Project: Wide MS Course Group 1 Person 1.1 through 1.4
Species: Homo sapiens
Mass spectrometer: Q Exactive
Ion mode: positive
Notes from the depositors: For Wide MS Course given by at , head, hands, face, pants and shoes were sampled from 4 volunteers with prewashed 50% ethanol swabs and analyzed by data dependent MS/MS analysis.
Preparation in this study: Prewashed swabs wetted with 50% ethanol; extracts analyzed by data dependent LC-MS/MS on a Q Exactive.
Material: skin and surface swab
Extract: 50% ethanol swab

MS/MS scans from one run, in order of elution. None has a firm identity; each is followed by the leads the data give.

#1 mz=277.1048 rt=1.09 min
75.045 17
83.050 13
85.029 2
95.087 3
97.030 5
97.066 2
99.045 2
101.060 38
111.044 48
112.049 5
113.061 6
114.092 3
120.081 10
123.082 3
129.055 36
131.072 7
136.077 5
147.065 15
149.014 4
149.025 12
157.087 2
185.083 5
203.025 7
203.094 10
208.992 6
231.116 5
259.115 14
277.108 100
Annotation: By mass alone: 129.055 C6H9O3+, 120.081 C8H10N+, 111.044 C6H7O2+, 101.060 C5H9O2+, 83.050 C5H7O+, 75.045 C3H7O2+. No confident formula. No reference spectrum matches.

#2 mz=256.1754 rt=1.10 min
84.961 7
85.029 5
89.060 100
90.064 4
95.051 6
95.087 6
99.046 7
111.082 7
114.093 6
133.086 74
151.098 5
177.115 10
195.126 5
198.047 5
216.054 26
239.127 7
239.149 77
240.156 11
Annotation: Tentatively pentaethylene glycol, OCCOCCOCCOCCOCCO (C10H22O6, [M+NH4]+). Estimated probability 0.52.
Chance of each structure for C10H22O6 [M+NH4]+: pentaethylene glycol, OCCOCCOCCOCCOCCO: 52% | something else: 48%
Assigned peaks: 89.060 C4H9O2+ | 133.086 C6H13O3+ | 239.149 C10H23O6+

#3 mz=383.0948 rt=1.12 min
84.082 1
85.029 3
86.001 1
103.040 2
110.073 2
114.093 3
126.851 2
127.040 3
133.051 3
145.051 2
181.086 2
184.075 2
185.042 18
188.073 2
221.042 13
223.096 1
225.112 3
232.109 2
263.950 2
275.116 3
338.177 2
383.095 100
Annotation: [M+Na]+ of C15H20O10; probably Benzoic acid + 1O, 2MeO, O-Hex, COc1cc(C(=O)OC2OC(CO)C(O)C(O)C2O)cc(OC)c1O or a near isomer. Estimated probability 0.78.
Chance of each structure for C15H20O10 [M+Na]+: Benzoic acid + 1O, 2MeO, O-Hex, COc1cc(C(=O)OC2OC(CO)C(O)C(O)C2O)cc(OC)c1O: 13% | Glucosyringic acid, COc1cc(C(=O)O)cc(OC)c1OC1OC(CO)C(O)C(O)C1O: 4% | something else: 83%
Assigned peaks: 181.086 C10H13O3+ | 185.042 C6H10NaO5+ | 221.042 C9H10NaO5+ | 223.096 C12H15O4+ | 225.112 C12H17O4+ | 383.095 C15H20NaO10+ precursor

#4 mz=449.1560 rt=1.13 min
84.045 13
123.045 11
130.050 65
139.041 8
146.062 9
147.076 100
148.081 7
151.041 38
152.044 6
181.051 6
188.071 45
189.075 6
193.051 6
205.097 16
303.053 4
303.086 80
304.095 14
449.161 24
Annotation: Likely formula C21H24N2O9 ([M+H]+, ion C21H25N2O9+). Estimated probability 0.87.
Chance of each structure for C21H24N2O9 [M+H]+: NC(=O)CCC(NCc1c(O)cc(O)c2c1OC(c1ccc(O)c(O)c1)C(O)C2)C(=O)O (in silico): 15% | something else: 85%
Assigned peaks: 84.045 C4H6NO+ | 130.050 C5H8NO3+ | 147.076 C5H11N2O3+ | 188.071 C11H10NO2+ | 205.097 C11H13N2O2+ | 303.086 C16H15O6+ | 304.095 C16H16O6+•

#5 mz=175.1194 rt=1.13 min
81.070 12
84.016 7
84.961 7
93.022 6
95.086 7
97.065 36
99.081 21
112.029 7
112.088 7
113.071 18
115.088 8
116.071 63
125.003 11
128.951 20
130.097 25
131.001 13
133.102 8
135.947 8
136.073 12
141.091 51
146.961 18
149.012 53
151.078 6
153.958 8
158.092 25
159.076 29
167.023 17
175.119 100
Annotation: [M+H]+ of C6H14N4O2; probably Arginine, NC(N)=NCCCC(N)C(=O)O or a near isomer.

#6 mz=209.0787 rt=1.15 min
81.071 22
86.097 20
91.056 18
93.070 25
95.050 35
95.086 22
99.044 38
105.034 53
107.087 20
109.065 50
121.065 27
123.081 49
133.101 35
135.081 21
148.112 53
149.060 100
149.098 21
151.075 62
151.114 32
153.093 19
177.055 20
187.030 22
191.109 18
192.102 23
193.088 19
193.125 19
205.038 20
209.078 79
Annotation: By mass alone: 123.081 C8H11O+, 109.065 C7H9O+, 99.044 C5H7O2+, 95.086 C7H11+, 95.050 C6H7O+, 93.070 C7H9+. No confident formula. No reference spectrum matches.

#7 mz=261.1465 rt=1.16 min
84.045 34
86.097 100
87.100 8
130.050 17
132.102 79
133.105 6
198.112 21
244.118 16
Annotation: By mass alone: 132.102 C6H14NO2+, 130.050 C5H8NO3+, 86.097 C5H12N+, 84.045 C4H6NO+. No confident formula. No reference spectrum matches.

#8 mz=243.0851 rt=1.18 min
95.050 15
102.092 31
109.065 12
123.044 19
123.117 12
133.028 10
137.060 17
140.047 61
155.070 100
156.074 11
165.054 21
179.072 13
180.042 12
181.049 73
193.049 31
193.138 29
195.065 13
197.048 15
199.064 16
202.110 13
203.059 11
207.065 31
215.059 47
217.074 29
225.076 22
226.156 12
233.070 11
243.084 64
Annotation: Neutral losses: H2O to 225.076, 2 H2O to 207.065. By mass alone: 155.070 C8H11O3+, 123.044 C7H7O2+, 109.065 C7H9O+, 95.050 C6H7O+. No confident formula. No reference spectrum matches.

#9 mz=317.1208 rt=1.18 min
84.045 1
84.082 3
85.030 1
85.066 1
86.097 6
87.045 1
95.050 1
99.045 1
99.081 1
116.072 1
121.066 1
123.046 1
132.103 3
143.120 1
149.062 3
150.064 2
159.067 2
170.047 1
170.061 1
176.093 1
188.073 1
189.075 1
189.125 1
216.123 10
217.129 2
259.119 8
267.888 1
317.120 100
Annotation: By mass alone: 159.067 C8H7N4+, 86.097 C5H12N+. No confident formula. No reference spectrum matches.

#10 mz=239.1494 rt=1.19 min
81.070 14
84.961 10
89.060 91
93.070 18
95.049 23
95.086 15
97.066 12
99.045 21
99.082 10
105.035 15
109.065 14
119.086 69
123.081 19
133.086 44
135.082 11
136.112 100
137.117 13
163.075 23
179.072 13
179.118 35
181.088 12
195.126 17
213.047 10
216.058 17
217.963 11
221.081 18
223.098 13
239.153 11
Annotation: Composition C10H23O6+; not identified further. This scan alone may not settle the call.

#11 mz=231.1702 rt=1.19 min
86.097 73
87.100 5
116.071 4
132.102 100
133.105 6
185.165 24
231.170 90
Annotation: Likely formula C11H22N2O3 ([M+H]+, ion C11H23N2O3+). Class: Carboxylic acids and derivatives. Estimated probability 0.98.
Chance of each structure for C11H22N2O3 [M+H]+: Valylleucine, CC(C)CC(NC(=O)C(N)C(C)C)C(=O)O: 25% | ValylIsoleucine, CCC(C)C(NC(=O)C(N)C(C)C)C(=O)O: 11% | Leucylvaline, CC(C)CC(N)C(=O)NC(C(=O)O)C(C)C: 4% | something else: 60%
Assigned peaks: 86.097 C5H12N+ | 116.071 C5H10NO2+ | 132.102 C6H14NO2+ | 185.165 C10H21N2O+ | 231.170 C11H23N2O3+ precursor

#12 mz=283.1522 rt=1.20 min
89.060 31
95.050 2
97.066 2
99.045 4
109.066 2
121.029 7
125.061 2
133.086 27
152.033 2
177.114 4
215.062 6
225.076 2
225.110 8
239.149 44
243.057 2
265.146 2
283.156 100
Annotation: By mass alone: 133.086 C6H13O3+, 89.060 C4H9O2+. No confident formula. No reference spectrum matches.

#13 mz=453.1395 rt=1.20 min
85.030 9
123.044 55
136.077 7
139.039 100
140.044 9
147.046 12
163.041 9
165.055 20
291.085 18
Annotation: Tentatively Catechin 7-O-glucopyranoside, OCC1OC(Oc2cc(O)c3c(c2)OC(c2ccc(O)c(O)c2)C(O)C3)C(O)C(O)C1O or a related isomer (C21H24O11, [M+H]+). Class: Flavonoids. Estimated probability 0.50.
Chance of each structure for C21H24O11 [M+H]+: Catechin 7-O-glucopyranoside, OCC1OC(Oc2cc(O)c3c(c2)OC(c2ccc(O)c(O)c2)C(O)C3)C(O)C(O)C1O: 50% | Catechin-5-O-glucoside, OCC1OC(Oc2cc(O)cc3c2CC(O)C(c2ccc(O)c(O)c2)O3)C(O)C(O)C1O: 17% | Catechin 4'-O-glucopyranoside, OCC1OC(Oc2ccc(C3Oc4cc(O)cc(O)c4CC3O)cc2O)C(O)C(O)C1O: 7% | Catechin 3'-glucoside, OCC1OC(Oc2cc(C3Oc4cc(O)cc(O)c4CC3O)ccc2O)C(O)C(O)C1O: 5% | something else: 21%
Assigned peaks: 123.044 C7H7O2+ | 139.039 C7H7O3+ | 165.055 C9H9O3+ | 291.085 C15H15O6+

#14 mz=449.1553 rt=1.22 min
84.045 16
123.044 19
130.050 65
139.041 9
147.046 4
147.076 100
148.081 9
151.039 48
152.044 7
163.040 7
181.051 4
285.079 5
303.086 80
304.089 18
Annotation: Likely formula C21H24N2O9 ([M+H]+, ion C21H25N2O9+). Estimated probability 0.88.
Chance of each structure for C21H24N2O9 [M+H]+: NC(=O)CCC(NCc1c(O)cc(O)c2c1OC(c1ccc(O)c(O)c1)C(O)C2)C(=O)O (in silico): 15% | something else: 85%
Assigned peaks: 84.045 C4H6NO+ | 123.044 C7H7O2+ | 130.050 C5H8NO3+ | 147.076 C5H11N2O3+ | 151.039 C8H7O3+ | 303.086 C16H15O6+

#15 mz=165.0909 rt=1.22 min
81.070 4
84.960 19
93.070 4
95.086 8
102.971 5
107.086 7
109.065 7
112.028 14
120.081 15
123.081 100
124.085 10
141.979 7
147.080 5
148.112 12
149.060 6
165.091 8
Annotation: Neutral losses: C2H2O to 123.081. Tentative formulas, best first: C10H13O2+ (58% of fragment height). Assuming C10H13O2+: fragment formulas: 149.060 C9H9O2+, 147.080 C10H11O+, 123.081 C8H11O+, 109.065 C7H9O+, 107.086 C8H11+, 95.086 C7H11+, 93.070 C7H9+, 81.070 C6H9+. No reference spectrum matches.
